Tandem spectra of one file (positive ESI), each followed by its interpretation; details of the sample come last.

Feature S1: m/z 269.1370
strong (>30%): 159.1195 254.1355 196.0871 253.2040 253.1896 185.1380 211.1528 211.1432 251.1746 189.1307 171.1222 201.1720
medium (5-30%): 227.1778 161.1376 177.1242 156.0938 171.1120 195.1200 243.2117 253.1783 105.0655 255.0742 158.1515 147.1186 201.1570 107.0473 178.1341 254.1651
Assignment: Tentative composition C12H22NaO5+. The call may need more than this one scan. Observed at 8.0 min.

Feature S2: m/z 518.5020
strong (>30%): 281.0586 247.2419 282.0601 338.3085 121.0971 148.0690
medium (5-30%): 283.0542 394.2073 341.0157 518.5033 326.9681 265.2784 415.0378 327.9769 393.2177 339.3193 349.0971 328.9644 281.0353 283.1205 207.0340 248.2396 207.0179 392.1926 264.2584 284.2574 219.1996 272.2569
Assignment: Low-mass fragments fit 121.0971 C4H13N2O2+. Observed at 7.6 min.

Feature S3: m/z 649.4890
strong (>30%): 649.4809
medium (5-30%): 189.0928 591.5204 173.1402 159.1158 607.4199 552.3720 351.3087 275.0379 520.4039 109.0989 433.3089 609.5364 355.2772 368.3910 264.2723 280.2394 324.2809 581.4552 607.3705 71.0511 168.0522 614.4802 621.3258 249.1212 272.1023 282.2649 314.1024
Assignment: Low-mass fragments fit 173.1402 C7H17N4O+. Observed at 8.1 min.

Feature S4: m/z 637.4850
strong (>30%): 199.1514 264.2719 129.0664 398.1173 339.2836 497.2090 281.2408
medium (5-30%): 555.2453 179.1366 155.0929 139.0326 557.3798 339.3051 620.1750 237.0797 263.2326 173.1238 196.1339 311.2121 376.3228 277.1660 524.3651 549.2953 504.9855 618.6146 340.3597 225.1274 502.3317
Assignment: Low-mass fragments fit 155.0929 C6H11N4O+, 129.0664 C5H9N2O2+. Observed at 7.5 min.

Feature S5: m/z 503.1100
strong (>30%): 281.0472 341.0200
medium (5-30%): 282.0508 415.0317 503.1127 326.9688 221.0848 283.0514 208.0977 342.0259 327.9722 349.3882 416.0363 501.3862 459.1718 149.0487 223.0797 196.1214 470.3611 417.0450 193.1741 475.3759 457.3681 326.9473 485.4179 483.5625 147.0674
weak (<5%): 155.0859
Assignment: Likely siloxane background ion. This scan alone may not settle the call. (p = 0.93). Observed at 7.4 min.

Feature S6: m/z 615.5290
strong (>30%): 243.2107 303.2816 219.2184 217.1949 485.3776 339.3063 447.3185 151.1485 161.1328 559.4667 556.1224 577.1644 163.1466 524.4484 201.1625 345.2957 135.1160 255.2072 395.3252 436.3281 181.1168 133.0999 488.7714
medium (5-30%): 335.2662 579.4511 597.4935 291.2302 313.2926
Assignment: Mass differences fit C4H8 to 559.4667. Low-mass fragments fit 161.1328 C12H17+, 151.1485 C11H19+. Observed at 7.6 min.

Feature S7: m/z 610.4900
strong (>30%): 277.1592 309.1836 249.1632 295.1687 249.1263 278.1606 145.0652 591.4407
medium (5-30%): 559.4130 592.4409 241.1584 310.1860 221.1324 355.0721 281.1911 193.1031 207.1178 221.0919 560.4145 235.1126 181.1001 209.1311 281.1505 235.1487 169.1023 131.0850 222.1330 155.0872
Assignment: Low-mass fragments fit 169.1023 C13H13+. Observed at 7.7 min.

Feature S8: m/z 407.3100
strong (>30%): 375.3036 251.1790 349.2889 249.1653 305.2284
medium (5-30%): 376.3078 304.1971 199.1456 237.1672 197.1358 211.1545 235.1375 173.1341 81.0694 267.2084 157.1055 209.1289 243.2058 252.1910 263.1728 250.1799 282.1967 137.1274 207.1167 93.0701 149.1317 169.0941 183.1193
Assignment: Low-mass fragments fit 93.0701 C7H9+, 81.0694 C6H9+. Observed at 8.1 min.

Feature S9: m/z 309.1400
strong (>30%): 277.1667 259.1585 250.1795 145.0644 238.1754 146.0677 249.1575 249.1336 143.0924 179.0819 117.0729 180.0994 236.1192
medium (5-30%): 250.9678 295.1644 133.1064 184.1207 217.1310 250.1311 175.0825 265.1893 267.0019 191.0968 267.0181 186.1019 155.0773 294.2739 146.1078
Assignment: Mass differences fit C6H8O6 to 133.1064. Low-mass fragments fit 143.0924 C5H11N4O+. Observed at 7.5 min.

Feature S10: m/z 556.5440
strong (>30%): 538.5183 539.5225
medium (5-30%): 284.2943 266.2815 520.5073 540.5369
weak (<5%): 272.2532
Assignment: Likely inorganic or metal-containing ion. (p = 0.80). Observed at 7.9 min.

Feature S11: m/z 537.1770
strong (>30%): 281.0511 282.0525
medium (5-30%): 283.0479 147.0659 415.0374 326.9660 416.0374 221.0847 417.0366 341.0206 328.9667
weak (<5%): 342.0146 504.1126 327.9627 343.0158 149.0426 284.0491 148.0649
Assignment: Likely siloxane background ion. (p = 0.95). Observed at 7.5 min.

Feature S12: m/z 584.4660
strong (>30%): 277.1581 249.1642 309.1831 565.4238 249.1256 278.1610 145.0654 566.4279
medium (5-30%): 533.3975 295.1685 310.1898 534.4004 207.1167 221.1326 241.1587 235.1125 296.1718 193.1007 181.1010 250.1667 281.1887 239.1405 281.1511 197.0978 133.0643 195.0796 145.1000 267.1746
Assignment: No confident match or formula. Observed at 7.5 min.

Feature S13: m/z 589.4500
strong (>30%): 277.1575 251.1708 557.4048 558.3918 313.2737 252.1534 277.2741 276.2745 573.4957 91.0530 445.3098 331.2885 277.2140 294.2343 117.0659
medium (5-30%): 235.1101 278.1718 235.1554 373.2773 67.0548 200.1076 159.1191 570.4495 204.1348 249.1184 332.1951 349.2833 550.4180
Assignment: Low-mass fragments fit 117.0659 C4H9N2O2+, 67.0548 C5H7+. Observed at 7.4 min.

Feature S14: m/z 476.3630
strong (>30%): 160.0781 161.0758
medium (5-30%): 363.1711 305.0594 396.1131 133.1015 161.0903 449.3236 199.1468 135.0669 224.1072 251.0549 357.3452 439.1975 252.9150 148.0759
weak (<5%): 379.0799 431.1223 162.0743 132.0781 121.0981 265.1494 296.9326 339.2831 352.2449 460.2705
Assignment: Low-mass fragments fit 135.0669 C6H7N4+, 133.1015 C10H13+. Observed at 8.1 min.

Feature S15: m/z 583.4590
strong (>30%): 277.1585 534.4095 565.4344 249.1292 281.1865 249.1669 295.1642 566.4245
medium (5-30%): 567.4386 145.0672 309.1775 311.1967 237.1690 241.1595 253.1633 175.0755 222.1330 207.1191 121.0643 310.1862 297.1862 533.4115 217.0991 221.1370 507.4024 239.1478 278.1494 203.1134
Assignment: No annotation. Observed at 7.7 min.

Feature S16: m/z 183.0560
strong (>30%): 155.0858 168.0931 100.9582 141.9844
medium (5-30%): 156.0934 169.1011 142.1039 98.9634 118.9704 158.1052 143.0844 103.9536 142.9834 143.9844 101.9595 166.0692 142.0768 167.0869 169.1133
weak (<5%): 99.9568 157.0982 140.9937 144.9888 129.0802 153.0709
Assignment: No confident match or formula. Observed at 7.6 min.

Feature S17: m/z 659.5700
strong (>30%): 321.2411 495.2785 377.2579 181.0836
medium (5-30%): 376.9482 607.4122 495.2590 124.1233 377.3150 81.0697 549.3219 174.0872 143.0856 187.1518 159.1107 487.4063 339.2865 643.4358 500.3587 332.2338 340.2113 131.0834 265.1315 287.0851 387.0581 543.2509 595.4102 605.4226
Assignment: Low-mass fragments fit 174.0872 C6H12N3O3+, 143.0856 C11H11+, 81.0697 C6H9+. Observed at 7.7 min.

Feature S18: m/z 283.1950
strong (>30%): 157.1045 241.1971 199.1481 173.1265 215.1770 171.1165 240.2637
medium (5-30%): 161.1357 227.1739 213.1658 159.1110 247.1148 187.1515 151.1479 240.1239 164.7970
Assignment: Low-mass fragments fit 151.1479 C11H19+. Observed at 7.6 min.

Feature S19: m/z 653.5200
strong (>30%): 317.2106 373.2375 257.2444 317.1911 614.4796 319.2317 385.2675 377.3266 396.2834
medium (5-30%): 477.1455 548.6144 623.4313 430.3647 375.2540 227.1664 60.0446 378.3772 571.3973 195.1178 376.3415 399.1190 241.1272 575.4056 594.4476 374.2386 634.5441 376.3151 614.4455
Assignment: Mass differences fit C3H9N to 594.4476. Low-mass fragments fit 60.0446 C2H6NO+. Observed at 8.0 min.

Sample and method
Instrument: Xevo TQ MS
Run details: run type: blank
Study: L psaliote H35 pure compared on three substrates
